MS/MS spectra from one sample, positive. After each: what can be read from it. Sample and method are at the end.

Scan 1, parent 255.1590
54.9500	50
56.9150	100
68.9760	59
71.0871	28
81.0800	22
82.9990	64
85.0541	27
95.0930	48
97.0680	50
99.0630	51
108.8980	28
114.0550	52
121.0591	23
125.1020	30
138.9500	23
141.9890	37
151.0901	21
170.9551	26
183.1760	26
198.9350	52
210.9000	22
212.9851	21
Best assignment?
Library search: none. No formula scored well. Elutes at 3416 s.

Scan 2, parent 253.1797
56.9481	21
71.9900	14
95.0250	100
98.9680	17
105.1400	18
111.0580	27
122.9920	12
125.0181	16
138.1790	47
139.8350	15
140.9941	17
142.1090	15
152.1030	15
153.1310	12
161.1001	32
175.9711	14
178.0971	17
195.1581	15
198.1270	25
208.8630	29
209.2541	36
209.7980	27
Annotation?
Best ion formula, uncertain: C15H25O3+. This ion alone may not settle the call. Much of the strong signal is not assigned to this ion. Elutes at 3416 s.

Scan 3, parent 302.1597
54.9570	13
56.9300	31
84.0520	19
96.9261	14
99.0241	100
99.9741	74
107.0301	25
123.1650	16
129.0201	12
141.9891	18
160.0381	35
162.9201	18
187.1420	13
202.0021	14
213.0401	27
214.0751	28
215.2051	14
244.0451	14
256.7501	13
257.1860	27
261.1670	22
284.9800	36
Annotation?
Ion formula C14H24NO6+; adduct and structure open. This scan alone may not settle the call. Much of the strong signal is not assigned to this ion. Elutes at 3416 s.

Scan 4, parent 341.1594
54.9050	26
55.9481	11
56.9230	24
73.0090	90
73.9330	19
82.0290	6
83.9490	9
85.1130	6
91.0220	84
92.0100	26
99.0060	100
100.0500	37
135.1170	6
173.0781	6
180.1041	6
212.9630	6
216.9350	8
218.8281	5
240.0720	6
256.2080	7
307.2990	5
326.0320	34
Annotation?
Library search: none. No formula scored well. Elutes at 3416 s.

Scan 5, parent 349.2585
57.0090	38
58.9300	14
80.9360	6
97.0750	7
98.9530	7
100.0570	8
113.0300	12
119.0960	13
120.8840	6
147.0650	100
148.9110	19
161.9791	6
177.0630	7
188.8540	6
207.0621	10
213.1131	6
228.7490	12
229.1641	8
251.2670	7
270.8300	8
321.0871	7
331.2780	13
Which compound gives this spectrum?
Best ion formula, uncertain: C18H37O6+. Elutes at 3417 s.

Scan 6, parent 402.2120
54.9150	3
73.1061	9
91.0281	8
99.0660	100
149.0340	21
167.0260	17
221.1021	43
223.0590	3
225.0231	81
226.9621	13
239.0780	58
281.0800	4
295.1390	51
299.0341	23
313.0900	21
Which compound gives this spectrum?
Likely siloxane background ion. This scan alone may not settle the call. Elutes at 3417 s.

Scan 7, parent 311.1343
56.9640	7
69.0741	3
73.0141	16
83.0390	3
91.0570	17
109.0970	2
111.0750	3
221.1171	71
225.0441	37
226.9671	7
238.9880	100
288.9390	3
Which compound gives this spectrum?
Likely siloxane background ion. This scan alone may not settle the call. Elutes at 3417 s.

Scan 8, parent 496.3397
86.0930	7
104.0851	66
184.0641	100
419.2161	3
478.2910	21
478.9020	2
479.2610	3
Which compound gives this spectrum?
Best ion formula, uncertain: C24H51NO7P+. Elutes at 3417 s.

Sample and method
Organism: Homo sapiens
Instrument: Orbitrap Eclipse
Study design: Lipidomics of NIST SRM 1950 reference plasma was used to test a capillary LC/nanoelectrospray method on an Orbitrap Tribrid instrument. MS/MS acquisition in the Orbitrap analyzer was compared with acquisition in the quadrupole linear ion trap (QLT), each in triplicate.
Method: MS/MS in quadrupole linear ion trap
Material: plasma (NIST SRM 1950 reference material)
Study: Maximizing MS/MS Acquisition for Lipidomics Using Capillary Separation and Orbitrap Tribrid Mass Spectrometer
